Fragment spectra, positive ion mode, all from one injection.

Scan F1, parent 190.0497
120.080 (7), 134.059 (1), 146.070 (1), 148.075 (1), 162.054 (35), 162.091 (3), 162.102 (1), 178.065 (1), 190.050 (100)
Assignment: C10H8NO3+; most likely C10H7NO3 as [M+H]+. No structure assigned. A better scan would help confirm this. Confidence 0.85. Retention time: 2.5 min.
Annotated peaks: 162.054 = C9H8NO2+ (loss of CO); 190.050 = C10H8NO3+ (precursor)
Structure candidates for C10H7NO3 [M+H]+, most likely first: Kynurenic acid, O=C(O)c1cc(=O)c2ccccc2[nH]1 0.39; (8-hydroxyquinolin-2-yl) formate, O=COc1ccc2cccc(O)c2n1 0.07; 8-hydroxy-2-methylquinoline-5,6-dione, Cc1ccc2c(n1)C(O)=CC(=O)C2=O 0.04; something else 0.50

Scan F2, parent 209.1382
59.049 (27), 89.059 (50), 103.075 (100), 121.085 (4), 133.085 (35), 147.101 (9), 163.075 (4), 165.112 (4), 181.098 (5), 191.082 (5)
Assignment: [M+H]+ of C9H20O5, probably COCCOCCOCCOCCO. Likely class: Organooxygen compounds. Confidence 0.81. Retention time: 2.6 min.
Annotated peaks: 59.049 = C3H7O+; 89.059 = C4H9O2+; 103.075 = C5H11O2+ (*CCOCCOC); 121.085 = C5H13O3+ (loss of C4H8O2); 133.085 = C6H13O3+ (loss of C3H8O2); 147.101 = C7H15O3+ (*CCOCCOCCOC); 165.112 = C7H17O4+ (loss of C2H4O)
Structure candidates for C9H20O5 [M+H]+, most likely first: COCCOCCOCCOCCO 0.81; something else 0.19

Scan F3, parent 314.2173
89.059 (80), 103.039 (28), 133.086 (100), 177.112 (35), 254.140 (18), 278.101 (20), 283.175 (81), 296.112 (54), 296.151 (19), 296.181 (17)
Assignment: C13H32NO7+; most likely C13H28O7 as [M+NH4]+. No structure assigned. Confidence 0.80. Retention time: 2.6 min.
Annotated peaks: 89.059 = C4H9O2+; 103.039 = C4H7O3+; 133.086 = C6H13O3+; 283.175 = C12H27O7+ (loss of CH5N)
Structure candidates for C13H28O7 [M+NH4]+, most likely first: hexaethylene glycol monomethyl ether, COCCOCCOCCOCCOCCOCCO 0.34; OCCCOCCOCCOCCOCCOCCO 0.07; something else 0.59

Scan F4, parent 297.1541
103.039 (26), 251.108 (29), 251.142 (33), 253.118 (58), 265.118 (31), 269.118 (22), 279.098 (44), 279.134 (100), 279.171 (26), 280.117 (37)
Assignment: By mass alone: 103.039 C4H7O3+. Retention time: 2.7 min.

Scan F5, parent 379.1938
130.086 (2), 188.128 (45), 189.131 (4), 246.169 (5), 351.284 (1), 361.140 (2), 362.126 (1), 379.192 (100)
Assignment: The ion is C15H32NaO9+. This ion alone may not settle the call. Retention time: 2.7 min.

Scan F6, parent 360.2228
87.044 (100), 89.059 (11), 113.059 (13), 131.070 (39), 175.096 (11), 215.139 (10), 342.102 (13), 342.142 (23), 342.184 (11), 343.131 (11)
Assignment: Tentative composition C14H34NO9+. This ion alone may not settle the call. Confidence 0.84. Retention time: 2.8 min.
Annotated peaks: 87.044 = C4H7O2+; 89.059 = C4H9O2+; 113.059 = C6H9O2+; 131.070 = C6H11O3+; 175.096 = C8H15O4+

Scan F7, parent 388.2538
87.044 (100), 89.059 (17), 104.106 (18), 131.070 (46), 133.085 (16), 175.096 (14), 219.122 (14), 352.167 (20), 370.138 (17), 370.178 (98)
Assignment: Tentative composition C16H38NO9+. Likely class: Organooxygen compounds. Confidence 0.70. Retention time: 2.8 min.
Annotated peaks: 87.044 = C4H7O2+; 89.059 = C4H9O2+; 131.070 = C6H11O3+; 133.085 = C6H13O3+; 175.096 = C8H15O4+
Structure candidates for C16H34O9 [M+NH4]+, most likely first: Octaethylene glycol, OCCOCCOCCOCCOCCOCCOCCOCCO 0.30; COC(COCCOCCOCCOCCOCCOCCO)OC 0.20; something else 0.50

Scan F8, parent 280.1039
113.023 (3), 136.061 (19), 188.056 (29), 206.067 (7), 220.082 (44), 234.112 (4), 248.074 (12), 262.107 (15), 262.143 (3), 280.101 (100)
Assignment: Losses from the precursor: C2H4O2 to 220.082. Tentative formulas, best first: C11H14N5O4+ (55% of fragment height). If right, neutral C11H13N5O4, [M+H]+. If C11H14N5O4+: assigned ions: 220.082 C9H10N5O2+, 206.067 C8H8N5O2+, 188.056 C8H6N5O+, 136.061 C5H6N5+, 113.023 C5H5O3+. Retention time: 2.9 min.

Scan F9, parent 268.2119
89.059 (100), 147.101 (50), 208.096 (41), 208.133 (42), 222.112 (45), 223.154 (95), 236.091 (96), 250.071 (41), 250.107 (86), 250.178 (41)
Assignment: Losses from the precursor: C2H7N to 223.154. Retention time: 2.9 min.

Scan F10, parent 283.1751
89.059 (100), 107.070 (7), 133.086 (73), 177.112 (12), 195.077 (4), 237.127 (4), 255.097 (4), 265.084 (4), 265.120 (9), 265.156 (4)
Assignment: Tentative formulas, best first: C12H27O7+ (52% of fragment height). If right, neutral C12H26O7, [M+H]+. If C12H27O7+: peaks explained: 177.112 C8H17O4+, 133.086 C6H13O3+, 107.070 C4H11O3+, 89.059 C4H9O2+. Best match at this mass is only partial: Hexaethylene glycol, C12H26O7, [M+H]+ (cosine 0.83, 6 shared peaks). Retention time: 2.9 min.

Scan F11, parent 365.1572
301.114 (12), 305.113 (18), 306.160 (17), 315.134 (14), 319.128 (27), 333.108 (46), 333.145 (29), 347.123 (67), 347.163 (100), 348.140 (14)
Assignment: No confident match or formula. Retention time: 3.0 min.

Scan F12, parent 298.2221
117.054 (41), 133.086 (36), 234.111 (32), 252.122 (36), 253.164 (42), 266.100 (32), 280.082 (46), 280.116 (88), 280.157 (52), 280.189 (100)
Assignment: Tentative composition C13H32NO6+. A better scan would help confirm this. Retention time: 3.0 min.

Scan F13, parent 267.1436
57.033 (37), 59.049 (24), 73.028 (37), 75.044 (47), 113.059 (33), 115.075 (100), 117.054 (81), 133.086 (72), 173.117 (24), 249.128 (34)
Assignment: Tentative formulas, best first: C11H23O7+ (73% of fragment height). If right, neutral C11H22O7, [M+H]+. If C11H23O7+: assigned ions: 173.117 C9H17O3+, 133.086 C6H13O3+, 117.054 C5H9O3+, 115.075 C6H11O2+, 113.059 C6H9O2+, 75.044 C3H7O2+, 73.028 C3H5O2+, 59.049 C3H7O+, 57.033 C3H5O+. Retention time: 3.1 min.

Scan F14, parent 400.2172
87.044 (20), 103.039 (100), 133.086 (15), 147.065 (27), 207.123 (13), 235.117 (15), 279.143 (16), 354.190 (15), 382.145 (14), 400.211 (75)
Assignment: By mass alone: 147.065 C6H11O4+, 133.086 C6H13O3+, 103.039 C4H7O3+, 87.044 C4H7O2+. Tentative formulas, best first: C16H34NO10+ (67% of fragment height). Retention time: 3.1 min.

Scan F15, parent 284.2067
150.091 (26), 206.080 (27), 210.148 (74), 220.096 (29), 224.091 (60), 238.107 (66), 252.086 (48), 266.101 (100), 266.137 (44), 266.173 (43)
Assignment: Tentative composition C12H30NO6+. This ion alone may not settle the call. Retention time: 3.1 min.

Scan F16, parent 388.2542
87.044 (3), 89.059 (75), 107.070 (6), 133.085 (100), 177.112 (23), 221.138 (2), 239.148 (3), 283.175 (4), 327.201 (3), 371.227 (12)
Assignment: [M+NH4]+ of C16H34O9, probably Octaethylene glycol, OCCOCCOCCOCCOCCOCCOCCOCCO. Confidence 0.89. Retention time: 3.2 min.
Annotated peaks: 89.059 = C4H9O2+ (*CCOCCO); 107.070 = C4H11O3+ (*OCCOCCO); 133.085 = C6H13O3+ (*CCOCCOCCO); 177.112 = C8H17O4+ (*CCOCCOCCOCCO); 371.227 = C16H35O9+ (loss of NH3)
Structure candidates for C16H34O9 [M+NH4]+, most likely first: Octaethylene glycol, OCCOCCOCCOCCOCCOCCOCCOCCO 0.89; something else 0.11

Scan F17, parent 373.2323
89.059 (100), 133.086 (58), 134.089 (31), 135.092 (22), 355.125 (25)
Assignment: By mass alone: 133.086 C6H13O3+, 89.059 C4H9O2+. Retention time: 3.2 min.

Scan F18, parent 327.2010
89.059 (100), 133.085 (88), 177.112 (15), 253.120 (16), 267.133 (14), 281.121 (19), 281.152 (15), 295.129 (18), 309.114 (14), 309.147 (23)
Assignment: By mass alone: 133.085 C6H13O3+, 89.059 C4H9O2+. Retention time: 3.3 min.

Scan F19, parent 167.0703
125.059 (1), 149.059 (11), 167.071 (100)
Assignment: Tentative composition C9H11O3+. May be an in-source fragment. Confidence 0.83. Retention time: 3.4 min.
Annotated peaks: 125.059 = C7H9O2+ (loss of C2H2O); 149.059 = C9H9O2+ (loss of H2O); 167.071 = C9H11O3+ (precursor)

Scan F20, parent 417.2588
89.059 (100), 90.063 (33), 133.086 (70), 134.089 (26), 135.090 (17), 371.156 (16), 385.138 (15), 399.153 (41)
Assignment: By mass alone: 133.086 C6H13O3+, 89.059 C4H9O2+. Retention time: 3.5 min.

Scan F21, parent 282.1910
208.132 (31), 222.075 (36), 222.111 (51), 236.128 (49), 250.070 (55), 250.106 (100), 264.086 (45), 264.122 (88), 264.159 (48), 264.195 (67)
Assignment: Tentative composition C12H28NO6+. A better scan would help confirm this. Retention time: 3.6 min.

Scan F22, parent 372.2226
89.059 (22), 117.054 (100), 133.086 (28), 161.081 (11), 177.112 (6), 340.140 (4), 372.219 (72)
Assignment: Tentative formulas, best first: C15H34NO9+ (81% of fragment height). If C15H34NO9+: peaks explained: 177.112 C8H17O4+, 161.081 C7H13O4+, 133.086 C6H13O3+, 117.054 C5H9O3+, 89.059 C4H9O2+. Retention time: 3.7 min.

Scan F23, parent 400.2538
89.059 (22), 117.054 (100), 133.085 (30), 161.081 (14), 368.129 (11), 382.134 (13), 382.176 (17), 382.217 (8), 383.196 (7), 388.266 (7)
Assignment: C17H38NO9+; most likely C17H34O9 as [M+NH4]+. No structure assigned. Confidence 0.83. Retention time: 3.7 min.
Annotated peaks: 89.059 = C4H9O2+; 117.054 = C5H9O3+; 133.085 = C6H13O3+; 161.081 = C7H13O4+
Structure candidates for C17H34O9 [M+NH4]+, most likely first: CCOCCOCCOCCOCCOCCOCCOCC(=O)OC 0.50; CCOC(=O)CCOCCOCCOCCOCCOCCOCCO 0.14; something else 0.36

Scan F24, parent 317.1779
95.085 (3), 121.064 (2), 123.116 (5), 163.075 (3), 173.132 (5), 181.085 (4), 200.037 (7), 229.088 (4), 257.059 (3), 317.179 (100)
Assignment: Tentative composition C16H29O4S+. This ion alone may not settle the call. Confidence 0.62. Retention time: 3.8 min.
Annotated peaks: 95.085 = C7H11+; 121.064 = C8H9O+; 123.116 = C9H15+; 163.075 = C10H11O2+; 173.132 = C13H17+; 181.085 = C10H13O3+; 229.088 = C11H17O3S+ (loss of C5H12O); 317.179 = C16H29O4S+ (precursor)

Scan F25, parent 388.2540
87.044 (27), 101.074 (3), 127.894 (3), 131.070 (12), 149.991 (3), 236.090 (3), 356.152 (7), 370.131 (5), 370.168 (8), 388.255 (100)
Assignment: Tentative composition C16H38NO9+. A better scan would help confirm this. Retention time: 3.9 min.

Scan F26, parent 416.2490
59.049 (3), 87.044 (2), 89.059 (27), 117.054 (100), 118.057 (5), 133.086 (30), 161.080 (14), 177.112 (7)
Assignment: [M+NH4]+ of C17H34O10, probably COC(=O)COCCOCCOCCOCCOCCOCCOCCO. Confidence 0.70. Retention time: 3.9 min.
Annotated peaks: 89.059 = C4H9O2+ (*CCOCCO); 117.054 = C5H9O3+; 133.086 = C6H13O3+ (*CCOCCOCCO); 161.080 = C7H13O4+; 177.112 = C8H17O4+ (*CCOCCOCCOCCO)
Structure candidates for C17H34O10 [M+NH4]+, most likely first: COC(=O)COCCOCCOCCOCCOCCOCCOCCO 0.70; O=C(O)CCOCCOCCOCCOCCOCCOCCOCCO 0.04; something else 0.26

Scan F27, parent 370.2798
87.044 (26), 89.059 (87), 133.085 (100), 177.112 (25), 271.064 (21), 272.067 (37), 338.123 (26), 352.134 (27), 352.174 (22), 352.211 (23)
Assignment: Tentative composition C17H40NO7+. This spectrum alone may not be enough to confirm it. Retention time: 3.9 min.

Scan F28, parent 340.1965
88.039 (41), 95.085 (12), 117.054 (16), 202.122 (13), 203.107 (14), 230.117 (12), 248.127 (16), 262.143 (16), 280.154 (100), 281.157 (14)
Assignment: Tentative composition C14H30NO8+. A better scan would help confirm this. Retention time: 4.0 min.

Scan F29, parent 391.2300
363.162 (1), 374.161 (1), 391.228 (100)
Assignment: Tentative composition C17H36NaO8+. This ion alone may not settle the call. Retention time: 4.3 min.

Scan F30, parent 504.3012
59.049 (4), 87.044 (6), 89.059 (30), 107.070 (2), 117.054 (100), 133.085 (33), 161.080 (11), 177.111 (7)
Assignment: [M+NH4]+ of C21H42O12, probably COC(=O)COCCOCCOCCOCCOCCOCCOCCOCCOCCO. Confidence 0.79. Retention time: 4.3 min.
Annotated peaks: 87.044 = C4H7O2+; 89.059 = C4H9O2+ (*CCOCCO); 117.054 = C5H9O3+; 133.085 = C6H13O3+ (*CCOCCOCCO); 161.080 = C7H13O4+; 177.111 = C8H17O4+ (*CCOCCOCCOCCO)
Structure candidates for C21H42O12 [M+NH4]+, most likely first: COC(=O)COCCOCCOCCOCCOCCOCCOCCOCCOCCO 0.79; something else 0.21

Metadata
Source given for the study: environmental samples
Acquired on: LTQ Orbitrap Elite
Preparation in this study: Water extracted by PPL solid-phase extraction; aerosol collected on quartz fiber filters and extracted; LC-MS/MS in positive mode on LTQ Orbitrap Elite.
Sample: latitude and longitude as deposited: 32.54 N, 117.13 W; extract: PPL solid-phase extraction; site: Border Field; material: seawater or river water; method: LC-MS/MS positive mode, LTQ Orbitrap Elite; setting: surf zone
Study: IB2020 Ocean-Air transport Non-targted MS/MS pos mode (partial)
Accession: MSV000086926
